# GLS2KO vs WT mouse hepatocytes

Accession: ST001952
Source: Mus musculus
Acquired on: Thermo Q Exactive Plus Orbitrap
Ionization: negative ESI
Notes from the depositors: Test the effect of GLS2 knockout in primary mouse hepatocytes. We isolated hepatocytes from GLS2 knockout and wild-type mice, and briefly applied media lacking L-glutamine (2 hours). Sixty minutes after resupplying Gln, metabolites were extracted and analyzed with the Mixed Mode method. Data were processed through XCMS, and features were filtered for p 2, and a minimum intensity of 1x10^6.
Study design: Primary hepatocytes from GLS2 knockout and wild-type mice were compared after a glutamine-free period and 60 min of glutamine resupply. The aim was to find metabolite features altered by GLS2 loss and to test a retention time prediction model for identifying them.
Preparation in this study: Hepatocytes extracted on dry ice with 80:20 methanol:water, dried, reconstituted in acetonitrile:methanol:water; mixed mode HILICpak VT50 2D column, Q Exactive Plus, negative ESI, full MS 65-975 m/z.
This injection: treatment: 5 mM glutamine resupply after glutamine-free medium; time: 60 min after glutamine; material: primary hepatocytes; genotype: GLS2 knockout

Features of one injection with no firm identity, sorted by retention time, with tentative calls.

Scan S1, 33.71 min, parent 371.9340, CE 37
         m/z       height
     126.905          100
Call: Reads as inorganic or metal-containing ion.

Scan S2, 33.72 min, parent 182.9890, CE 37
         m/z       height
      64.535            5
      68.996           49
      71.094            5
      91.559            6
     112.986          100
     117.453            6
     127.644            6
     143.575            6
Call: Ion formula C3HF6O2-; adduct and structure open.
Annotated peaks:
- 68.996 CF3-
- 112.986 C2F3O2- (loss of CHF3)

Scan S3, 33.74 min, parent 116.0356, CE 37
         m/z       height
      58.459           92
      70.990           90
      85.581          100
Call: Ion formula C4H6NO3-; adduct and structure open. This scan alone may not settle the call. Some main peaks are unassigned, so the spectrum may be mixed.

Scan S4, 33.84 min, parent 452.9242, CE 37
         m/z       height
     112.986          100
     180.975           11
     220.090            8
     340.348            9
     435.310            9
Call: Reads as inorganic or metal-containing ion.

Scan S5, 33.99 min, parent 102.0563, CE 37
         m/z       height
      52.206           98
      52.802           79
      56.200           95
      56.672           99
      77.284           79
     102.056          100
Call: Ion formula C4H8NO2-; adduct and structure open. This scan alone may not settle the call. Some main peaks are unassigned, so the spectrum may be mixed.

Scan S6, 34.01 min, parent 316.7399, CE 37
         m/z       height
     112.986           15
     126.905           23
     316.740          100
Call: Reads as inorganic or metal-containing ion.

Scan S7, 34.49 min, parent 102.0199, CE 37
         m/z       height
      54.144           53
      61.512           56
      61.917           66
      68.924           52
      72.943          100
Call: Ion formula C3H4NO3-; adduct and structure open. Some main peaks are unassigned, so the spectrum may be mixed. The spectrum may be mixed.

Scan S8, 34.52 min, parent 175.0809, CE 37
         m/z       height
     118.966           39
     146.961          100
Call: Ion formula C7H12NO4-; adduct and structure open. What was isolated is the M+1 isotope of that ion. The spectrum may be mixed.

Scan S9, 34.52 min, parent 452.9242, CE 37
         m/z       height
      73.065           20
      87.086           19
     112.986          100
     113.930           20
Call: Reads as inorganic or metal-containing ion.

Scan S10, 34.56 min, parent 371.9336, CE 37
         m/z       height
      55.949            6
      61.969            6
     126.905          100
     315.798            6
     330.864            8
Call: Reads as inorganic or metal-containing ion.

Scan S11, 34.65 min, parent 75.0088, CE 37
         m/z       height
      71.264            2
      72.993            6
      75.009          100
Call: Ion formula C2H3O3-; adduct and structure open. May be an in-source fragment.

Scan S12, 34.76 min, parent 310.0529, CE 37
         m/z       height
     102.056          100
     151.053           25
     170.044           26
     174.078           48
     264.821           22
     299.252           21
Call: Tentative formulas, best first: C8H12N3O10- (score 0.09, explains 61%).

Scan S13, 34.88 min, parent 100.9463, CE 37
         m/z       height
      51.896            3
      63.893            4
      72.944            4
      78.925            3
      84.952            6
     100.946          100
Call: Reads as inorganic or metal-containing ion.

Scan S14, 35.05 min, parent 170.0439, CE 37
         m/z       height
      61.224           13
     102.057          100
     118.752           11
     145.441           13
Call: Best ion formula, uncertain: C5H9NNaO4-. This ion alone may not settle the call.
Annotated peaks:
- 102.057 C4H8NO2- (loss of CHNaO2)

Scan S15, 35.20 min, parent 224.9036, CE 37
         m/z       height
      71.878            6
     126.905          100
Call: Reads as inorganic or metal-containing ion.

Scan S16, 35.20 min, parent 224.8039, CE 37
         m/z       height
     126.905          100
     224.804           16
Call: Reads as inorganic or metal-containing ion. The spectrum may be mixed.

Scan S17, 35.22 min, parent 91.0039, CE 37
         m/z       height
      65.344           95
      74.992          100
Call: Best ion formula, uncertain: C2H3O4-. This ion alone may not settle the call. Some main peaks are unassigned, so the spectrum may be mixed.

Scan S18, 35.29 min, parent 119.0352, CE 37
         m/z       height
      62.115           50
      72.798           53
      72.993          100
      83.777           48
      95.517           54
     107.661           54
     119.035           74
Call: Ion formula C4H7O4-; adduct and structure open. This scan alone may not settle the call. Some main peaks are unassigned, so the spectrum may be mixed.

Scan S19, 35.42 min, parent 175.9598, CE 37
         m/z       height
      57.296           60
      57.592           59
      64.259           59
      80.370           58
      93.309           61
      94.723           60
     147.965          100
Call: Reads as inorganic or metal-containing ion. This scan alone may not settle the call.
